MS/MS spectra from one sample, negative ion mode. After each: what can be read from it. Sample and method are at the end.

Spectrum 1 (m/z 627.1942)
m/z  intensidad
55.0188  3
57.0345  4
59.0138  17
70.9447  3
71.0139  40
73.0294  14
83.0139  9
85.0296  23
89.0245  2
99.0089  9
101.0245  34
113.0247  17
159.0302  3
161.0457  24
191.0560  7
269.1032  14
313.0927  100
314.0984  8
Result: Possibly a dimer of the ion at 313.0927. Tentative formulas, best first: C28H35O16- (score 0.35, explains 94%). Fragments with one fitting formula: 161.0457 C6H9O5-, 113.0247 C5H5O3-, 101.0245 C4H5O3-, 99.0089 C4H3O3-, 85.0296 C4H5O2-, 83.0139 C4H3O2-, 73.0294 C3H5O2-, 71.0139 C3H3O2-, 59.0138 C2H3O2-. Collision energy 27.5.

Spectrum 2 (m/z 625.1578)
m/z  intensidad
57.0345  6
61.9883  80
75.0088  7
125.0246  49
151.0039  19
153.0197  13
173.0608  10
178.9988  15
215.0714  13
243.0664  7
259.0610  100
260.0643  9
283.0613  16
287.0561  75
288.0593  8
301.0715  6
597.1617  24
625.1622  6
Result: Fragments with one fitting formula: 125.0246 C6H5O3-, 75.0088 C2H3O3-, 57.0345 C3H5O-. Collision energy 27.5.

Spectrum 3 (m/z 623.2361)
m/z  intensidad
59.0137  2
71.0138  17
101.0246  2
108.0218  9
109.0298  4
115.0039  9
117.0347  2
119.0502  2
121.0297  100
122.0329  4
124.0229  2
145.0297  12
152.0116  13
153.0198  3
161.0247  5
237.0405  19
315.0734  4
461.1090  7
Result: Tentative formulas, best first: C30H39O14- (score 0.36, explains 91%). Fragments with one fitting formula: 115.0039 C4H3O4-, 71.0138 C3H3O2-. Collision energy 27.5.

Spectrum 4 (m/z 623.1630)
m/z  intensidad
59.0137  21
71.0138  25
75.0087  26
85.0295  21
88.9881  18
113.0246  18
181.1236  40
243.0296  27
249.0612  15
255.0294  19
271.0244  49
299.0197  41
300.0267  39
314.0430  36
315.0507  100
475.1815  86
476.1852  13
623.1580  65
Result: Fragments with one fitting formula: 113.0246 C5H5O3-, 85.0295 C4H5O2-, 75.0087 C2H3O3-, 71.0138 C3H3O2-, 59.0137 C2H3O2-. Collision energy 27.5.

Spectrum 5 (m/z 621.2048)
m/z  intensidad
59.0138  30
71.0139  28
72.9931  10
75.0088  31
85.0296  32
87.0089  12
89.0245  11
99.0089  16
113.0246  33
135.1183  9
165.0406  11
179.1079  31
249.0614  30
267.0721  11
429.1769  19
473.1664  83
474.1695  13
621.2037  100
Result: Tentative formulas, best first: C26H37O17- (score 0.36, explains 96%). Fragments with one fitting formula: 135.1183 C10H15-, 113.0246 C5H5O3-, 99.0089 C4H3O3-, 89.0245 C3H5O3-, 87.0089 C3H3O3-, 85.0296 C4H5O2-, 75.0088 C2H3O3-, 72.9931 C2HO3-, 71.0139 C3H3O2-, 59.0138 C2H3O2-. Collision energy 27.5.

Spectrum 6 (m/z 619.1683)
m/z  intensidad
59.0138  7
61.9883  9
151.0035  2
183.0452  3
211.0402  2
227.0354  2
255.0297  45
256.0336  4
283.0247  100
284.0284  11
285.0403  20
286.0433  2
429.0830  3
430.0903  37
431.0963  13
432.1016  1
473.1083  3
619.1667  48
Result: Tentatively CC(=O)OC1C(Oc2c(-c3ccc(O)cc3)oc3cc(OC4OC(C)C(O)C(O)C4O)cc(O)c3c2=O)OC(C)C(O)C1O or a related isomer (C29H32O15, [M-H]-). Likely class: Flavonoids. Collision energy 27.5.
Peak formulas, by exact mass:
59.0138 C2H3O2-
285.0403 C15H9O6-
430.0903 C21H18O10-•
619.1667 precursor
Candidates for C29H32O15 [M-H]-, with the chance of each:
CC(=O)OC1C(Oc2c(-c3ccc(O)cc3)oc3cc(OC4OC(C)C(O)C(O)C4O)cc(O)c3c2=O)OC(C)C(O)C1O: 0.08
CC(=O)OC1C(O)C(C)OC(Oc2c(-c3ccc(O)cc3)oc3cc(OC4OC(C)C(O)C(O)C4O)cc(O)c3c2=O)C1O: 0.05
CC(=O)OC1C(C)OC(Oc2c(-c3ccc(O)cc3)oc3cc(OC4OC(C)C(O)C(O)C4O)cc(O)c3c2=O)C(O)C1O: 0.04
none of these: 0.83

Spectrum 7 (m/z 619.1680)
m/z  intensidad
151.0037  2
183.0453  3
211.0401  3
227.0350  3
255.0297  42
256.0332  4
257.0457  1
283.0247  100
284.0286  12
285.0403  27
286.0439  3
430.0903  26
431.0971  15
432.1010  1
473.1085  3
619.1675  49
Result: Tentatively CC(=O)OC1C(Oc2c(-c3ccc(O)cc3)oc3cc(OC4OC(C)C(O)C(O)C4O)cc(O)c3c2=O)OC(C)C(O)C1O or a related isomer (C29H32O15, [M-H]-). Likely class: Flavonoids. Collision energy 27.5.
Peak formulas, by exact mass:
285.0403 C15H9O6-
430.0903 C21H18O10-•
431.0971 C21H19O10-
619.1675 precursor
Candidates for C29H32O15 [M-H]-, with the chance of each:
CC(=O)OC1C(Oc2c(-c3ccc(O)cc3)oc3cc(OC4OC(C)C(O)C(O)C4O)cc(O)c3c2=O)OC(C)C(O)C1O: 0.08
CC(=O)OC1C(O)C(C)OC(Oc2c(-c3ccc(O)cc3)oc3cc(OC4OC(C)C(O)C(O)C4O)cc(O)c3c2=O)C1O: 0.05
CC(=O)OC1C(C)OC(Oc2c(-c3ccc(O)cc3)oc3cc(OC4OC(C)C(O)C(O)C4O)cc(O)c3c2=O)C(O)C1O: 0.04
none of these: 0.83

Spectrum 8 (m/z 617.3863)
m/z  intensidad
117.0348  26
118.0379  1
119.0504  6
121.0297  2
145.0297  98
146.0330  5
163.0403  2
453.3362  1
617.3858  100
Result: Tentatively 3-O-E-p-coumaroyl alphitolic acid, C=C(C)C1CCC2(C(=O)O)CCC3(C)C(CCC4C5(C)CC(O)C(OC(=O)C=Cc6ccc(O)cc6)C(C)(C)C5CCC43C)C12 or a related isomer (C39H54O6, [M-H]-). Likely class: Prenol lipids. Collision energy 27.5.
Peak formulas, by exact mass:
117.0348 C8H5O-
119.0504 C8H7O-
145.0297 C9H5O2-
617.3858 precursor
Candidates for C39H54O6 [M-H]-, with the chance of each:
3-O-cis-Coumaroylmaslinic acid, CC1(C)CCC2(C(=O)O)CCC3(C)C(=CCC4C5(C)CC(O)C(OC(=O)C=Cc6ccc(O)cc6)C(C)(C)C5CCC43C)C2C1: 0.10
CC1CCC2(C(=O)O)CCC3(C)C(=CCC4C5(C)CC(O)C(OC(=O)C=Cc6ccc(O)cc6)C(C)(C)C5CCC43C)C2C1C: 0.05
3-O-E-p-coumaroyl alphitolic acid, C=C(C)C1CCC2(C(=O)O)CCC3(C)C(CCC4C5(C)CC(O)C(OC(=O)C=Cc6ccc(O)cc6)C(C)(C)C5CCC43C)C12: 0.05
CC1CC(C(=O)O)C2CCC3(C)C(=CCC4C5(C)CC(O)C(OC(=O)C=Cc6ccc(O)cc6)C(C)(C)C5CCC43C)C2C1C: 0.04
none of these: 0.76

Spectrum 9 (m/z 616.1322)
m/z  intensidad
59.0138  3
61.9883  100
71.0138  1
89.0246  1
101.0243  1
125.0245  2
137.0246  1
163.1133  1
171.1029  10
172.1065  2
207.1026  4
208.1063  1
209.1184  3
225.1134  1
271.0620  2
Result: Tentative formulas, best first: C16H30N3O22- (score 0.10, explains 96%). Fragments with one fitting formula: 171.1029 C9H15O3-. Collision energy 27.5.

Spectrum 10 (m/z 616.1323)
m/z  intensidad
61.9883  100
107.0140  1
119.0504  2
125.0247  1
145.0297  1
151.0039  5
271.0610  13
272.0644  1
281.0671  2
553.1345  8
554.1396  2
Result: Tentative formulas, best first: C28H26NO15- (score 0.44, explains 95%). Collision energy 27.5.

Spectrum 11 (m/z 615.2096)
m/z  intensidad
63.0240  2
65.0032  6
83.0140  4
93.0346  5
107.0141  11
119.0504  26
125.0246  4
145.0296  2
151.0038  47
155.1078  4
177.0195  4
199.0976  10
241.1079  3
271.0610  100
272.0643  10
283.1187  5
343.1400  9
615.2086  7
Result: Tentative formulas, best first: C31H35O13- (score 0.26, explains 98%). Collision energy 27.5.

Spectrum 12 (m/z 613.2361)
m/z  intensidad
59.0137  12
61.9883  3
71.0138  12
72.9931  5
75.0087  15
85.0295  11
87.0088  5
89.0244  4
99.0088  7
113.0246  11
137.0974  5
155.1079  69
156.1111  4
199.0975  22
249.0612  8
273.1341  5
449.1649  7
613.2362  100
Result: Fragments with one fitting formula: 155.1079 C9H15O2-, 137.0974 C9H13O-, 113.0246 C5H5O3-, 99.0088 C4H3O3-, 89.0244 C3H5O3-, 87.0088 C3H3O3-, 85.0295 C4H5O2-, 75.0087 C2H3O3-, 72.9931 C2HO3-, 71.0138 C3H3O2-, 59.0137 C2H3O2-. Collision energy 27.5.

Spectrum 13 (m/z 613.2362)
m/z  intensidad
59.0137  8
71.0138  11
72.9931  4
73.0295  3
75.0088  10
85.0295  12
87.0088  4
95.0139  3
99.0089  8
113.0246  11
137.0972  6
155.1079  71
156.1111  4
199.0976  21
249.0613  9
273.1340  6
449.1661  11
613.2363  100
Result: Tentative formulas, best first: C25H41O17- (score 0.50, explains 97%). If C25H41O17-: fragments: 449.1661 C19H29O12-, 273.1340 C13H21O6-, 249.0613 C9H13O8-, 199.0976 C10H15O4-, 155.1079 C9H15O2-, 137.0972 C9H13O-, 113.0246 C5H5O3-, 99.0089 C4H3O3-, 87.0088 C3H3O3-, 85.0295 C4H5O2-, 75.0088 C2H3O3-, 73.0295 C3H5O2-, 72.9931 C2HO3-, 71.0138 C3H3O2-, 59.0137 C2H3O2-. Collision energy 27.5.

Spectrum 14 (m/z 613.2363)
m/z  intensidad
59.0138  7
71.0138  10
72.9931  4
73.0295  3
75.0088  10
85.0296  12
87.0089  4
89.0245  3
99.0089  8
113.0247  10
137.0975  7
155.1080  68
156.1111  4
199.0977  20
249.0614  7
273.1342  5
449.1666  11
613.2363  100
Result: Tentative formulas, best first: C25H41O17- (score 0.54, explains 96%); C24H42N2O14P- (score 0.12, explains 96%). If C25H41O17-: main product ions: 449.1666 C19H29O12-, 273.1342 C13H21O6-, 249.0614 C9H13O8-, 199.0977 C10H15O4-, 155.1080 C9H15O2-, 137.0975 C9H13O-, 113.0247 C5H5O3-, 99.0089 C4H3O3-, 87.0089 C3H3O3-, 85.0296 C4H5O2-, 75.0088 C2H3O3-, 73.0295 C3H5O2-, 72.9931 C2HO3-, 71.0138 C3H3O2-, 59.0138 C2H3O2-. Collision energy 27.5.

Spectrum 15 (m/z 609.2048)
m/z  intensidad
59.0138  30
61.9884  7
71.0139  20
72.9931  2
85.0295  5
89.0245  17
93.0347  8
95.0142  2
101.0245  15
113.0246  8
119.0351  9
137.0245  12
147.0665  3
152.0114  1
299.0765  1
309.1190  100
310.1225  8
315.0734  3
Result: Tentative formulas, best first: C25H37O17- (score 0.24, explains 96%). Fragments with one fitting formula: 119.0351 C4H7O4-, 113.0246 C5H5O3-, 101.0245 C4H5O3-, 93.0347 C6H5O-, 89.0245 C3H5O3-, 71.0139 C3H3O2-, 59.0138 C2H3O2-. Collision energy 27.5.

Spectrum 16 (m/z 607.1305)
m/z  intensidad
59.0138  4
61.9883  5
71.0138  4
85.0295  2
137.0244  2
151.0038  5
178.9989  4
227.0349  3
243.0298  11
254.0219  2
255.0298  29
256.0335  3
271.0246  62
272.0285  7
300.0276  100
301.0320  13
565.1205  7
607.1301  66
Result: Tentatively CC(O)(CC(=O)O)CC(=O)OCC1OC(Oc2c(-c3ccc(O)c(O)c3)oc3cc(O)cc(O)c3c2=O)C(O)C(O)C1O or a related isomer (C27H28O16, [M-H]-). Likely class: Flavonoids. Collision energy 27.5.
Peak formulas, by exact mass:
59.0138 C2H3O2-
243.0298 C13H7O5-
300.0276 C15H8O7-•
565.1205 C25H25O15-
607.1301 precursor
Candidates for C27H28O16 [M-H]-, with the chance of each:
CC(O)(CC(=O)O)CC(=O)OCC1OC(Oc2c(-c3ccc(O)c(O)c3)oc3cc(O)cc(O)c3c2=O)C(O)C(O)C1O: 0.29
none of these: 0.71

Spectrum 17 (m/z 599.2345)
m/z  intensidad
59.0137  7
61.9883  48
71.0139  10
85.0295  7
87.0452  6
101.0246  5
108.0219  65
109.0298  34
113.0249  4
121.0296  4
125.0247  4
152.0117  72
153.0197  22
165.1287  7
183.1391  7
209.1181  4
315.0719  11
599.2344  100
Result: Best ion formula, uncertain: C28H39O14-. Collision energy 27.5.
Peak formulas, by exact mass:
59.0137 C2H3O2-
71.0139 C3H3O2-
85.0295 C4H5O2-
87.0452 C4H7O2-
101.0246 C4H5O3-
108.0219 C6H4O2-•
109.0298 C6H5O2-
113.0249 C5H5O3-
121.0296 C7H5O2-
125.0247 C6H5O3-
152.0117 C7H4O4-•
153.0197 C7H5O4-
165.1287 C11H17O-
183.1391 C11H19O2-
209.1181 C12H17O3-
315.0719 C13H15O9-
599.2344 precursor

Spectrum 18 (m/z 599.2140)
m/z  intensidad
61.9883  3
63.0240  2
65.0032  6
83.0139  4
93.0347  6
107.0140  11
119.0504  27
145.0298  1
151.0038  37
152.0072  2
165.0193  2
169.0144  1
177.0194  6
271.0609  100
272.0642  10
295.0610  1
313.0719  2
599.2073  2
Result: Likely formula C32H32N4O8 ([M-H]-, ion C32H31N4O8-). Likely class: Flavonoids. Collision energy 27.5.
Peak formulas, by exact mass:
65.0032 C4HO-
93.0347 C6H5O-
119.0504 C8H7O-
177.0194 C9H5O4-
271.0609 C15H11O5-
Candidates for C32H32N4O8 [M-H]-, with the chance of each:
CCn1cc(C(=O)O)c(=O)c2ccc(N3CCN(CCOc4cc(O)c5c(c4)OC(c4ccc(O)cc4)CC5=O)CC3)nc21: 0.44
none of these: 0.56

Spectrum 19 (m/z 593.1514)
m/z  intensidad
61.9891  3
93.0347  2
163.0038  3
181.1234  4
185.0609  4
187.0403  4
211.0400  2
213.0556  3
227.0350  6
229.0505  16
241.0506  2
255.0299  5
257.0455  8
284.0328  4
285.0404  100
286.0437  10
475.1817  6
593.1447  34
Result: Tentatively kaempferol-3-O-rutinoside, CC1OC(OCC2OC(Oc3c(-c4ccc(O)cc4)oc4cc(O)cc(O)c4c3=O)C(O)C(O)C2O)C(O)C(O)C1O or a related isomer (C27H30O15, [M-H]-). Likely class: Flavonoids. Collision energy 27.5.
Peak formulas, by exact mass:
187.0403 C11H7O3-
227.0350 C13H7O4-
229.0505 C13H9O4-
257.0455 C14H9O5-
285.0404 C15H9O6-
593.1447 precursor
Candidates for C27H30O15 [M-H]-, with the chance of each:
kaempferol-3-O-rutinoside, CC1OC(OCC2OC(Oc3c(-c4ccc(O)cc4)oc4cc(O)cc(O)c4c3=O)C(O)C(O)C2O)C(O)C(O)C1O: 0.63
Kaempferol-3-O-glucoside-3''-rhamnoside, CC1OC(OC2C(O)C(CO)OC(Oc3c(-c4ccc(O)cc4)oc4cc(O)cc(O)c4c3=O)C2O)C(O)C(O)C1O: 0.03
Kaempferol-7-O-neohesperidoside, CC1OC(OC2C(Oc3c(-c4ccc(O)cc4)oc4cc(O)cc(O)c4c3=O)OC(CO)C(O)C2O)C(O)C(O)C1O: 0.03
none of these: 0.31

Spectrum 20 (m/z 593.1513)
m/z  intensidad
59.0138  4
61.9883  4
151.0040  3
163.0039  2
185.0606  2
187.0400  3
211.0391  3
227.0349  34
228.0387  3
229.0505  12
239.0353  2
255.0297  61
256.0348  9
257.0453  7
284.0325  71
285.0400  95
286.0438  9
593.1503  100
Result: Tentatively kaempferol-3-O-rutinoside, CC1OC(OCC2OC(Oc3c(-c4ccc(O)cc4)oc4cc(O)cc(O)c4c3=O)C(O)C(O)C2O)C(O)C(O)C1O or a related isomer (C27H30O15, [M-H]-). Likely class: Flavonoids. Collision energy 27.5.
Peak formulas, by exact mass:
227.0349 C13H7O4-
229.0505 C13H9O4-
257.0453 C14H9O5-
284.0325 C15H8O6-•
285.0400 C15H9O6-
593.1503 precursor
Candidates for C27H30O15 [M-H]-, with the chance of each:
kaempferol-3-O-rutinoside, CC1OC(OCC2OC(Oc3c(-c4ccc(O)cc4)oc4cc(O)cc(O)c4c3=O)C(O)C(O)C2O)C(O)C(O)C1O: 0.67
Kaempferol-3-O-glucoside-3''-rhamnoside, CC1OC(OC2C(O)C(CO)OC(Oc3c(-c4ccc(O)cc4)oc4cc(O)cc(O)c4c3=O)C2O)C(O)C(O)C1O: 0.03
Kaempferol-7-O-neohesperidoside, CC1OC(OC2C(Oc3c(-c4ccc(O)cc4)oc4cc(O)cc(O)c4c3=O)OC(CO)C(O)C2O)C(O)C(O)C1O: 0.03
none of these: 0.27

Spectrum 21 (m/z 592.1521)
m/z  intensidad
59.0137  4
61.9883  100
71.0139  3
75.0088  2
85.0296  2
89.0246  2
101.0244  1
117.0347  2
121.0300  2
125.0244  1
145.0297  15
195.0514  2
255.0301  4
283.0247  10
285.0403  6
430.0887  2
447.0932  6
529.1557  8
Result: Tentative formulas, best first: C23H30NO17- (score 0.86, explains 94%). If C23H30NO17-: fragment formulas: 447.0932 C21H19O11-, 285.0403 C15H9O6-, 145.0297 C9H5O2-, 59.0137 C2H3O2-. Collision energy 27.5.

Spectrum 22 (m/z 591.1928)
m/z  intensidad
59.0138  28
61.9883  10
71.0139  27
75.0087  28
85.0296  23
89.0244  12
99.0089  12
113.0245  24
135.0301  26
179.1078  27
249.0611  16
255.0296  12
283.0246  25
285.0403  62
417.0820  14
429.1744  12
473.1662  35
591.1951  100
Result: Fragments with one fitting formula: 113.0245 C5H5O3-, 99.0089 C4H3O3-, 89.0244 C3H5O3-, 85.0296 C4H5O2-, 75.0087 C2H3O3-, 71.0139 C3H3O2-, 59.0138 C2H3O2-. Collision energy 27.5.

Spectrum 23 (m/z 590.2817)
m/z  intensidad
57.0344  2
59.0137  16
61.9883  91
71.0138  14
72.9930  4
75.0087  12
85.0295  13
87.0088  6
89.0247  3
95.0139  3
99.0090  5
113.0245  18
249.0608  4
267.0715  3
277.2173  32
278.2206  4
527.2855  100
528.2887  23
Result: Best ion formula, uncertain: C27H44NO13-. Collision energy 27.5.
Peak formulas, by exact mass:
59.0137 C2H3O2-
71.0138 C3H3O2-
72.9930 C2HO3-
75.0087 C2H3O3-
85.0295 C4H5O2-
87.0088 C3H3O3-
99.0090 C4H3O3-
113.0245 C5H5O3-
277.2173 C18H29O2-

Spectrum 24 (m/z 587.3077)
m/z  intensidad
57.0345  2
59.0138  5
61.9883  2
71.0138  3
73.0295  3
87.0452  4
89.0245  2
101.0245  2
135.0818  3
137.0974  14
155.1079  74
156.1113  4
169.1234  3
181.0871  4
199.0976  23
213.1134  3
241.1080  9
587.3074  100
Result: Best ion formula, uncertain: C29H47O12-. Collision energy 27.5.
Peak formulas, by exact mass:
59.0138 C2H3O2-
71.0138 C3H3O2-
73.0295 C3H5O2-
87.0452 C4H7O2-
135.0818 C9H11O-
137.0974 C9H13O-
155.1079 C9H15O2-
169.1234 C10H17O2-
181.0871 C10H13O3-
199.0976 C10H15O4-
241.1080 C12H17O5-
587.3074 precursor

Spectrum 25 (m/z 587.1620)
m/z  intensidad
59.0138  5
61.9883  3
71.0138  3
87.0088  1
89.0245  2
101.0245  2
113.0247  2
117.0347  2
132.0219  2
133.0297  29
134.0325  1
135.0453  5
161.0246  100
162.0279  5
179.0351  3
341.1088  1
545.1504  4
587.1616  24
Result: Best ion formula, uncertain: C25H31O16-. Collision energy 27.5.
Peak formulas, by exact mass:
59.0138 C2H3O2-
133.0297 C8H5O2-
135.0453 C8H7O2-
161.0246 C9H5O3-
587.1616 precursor
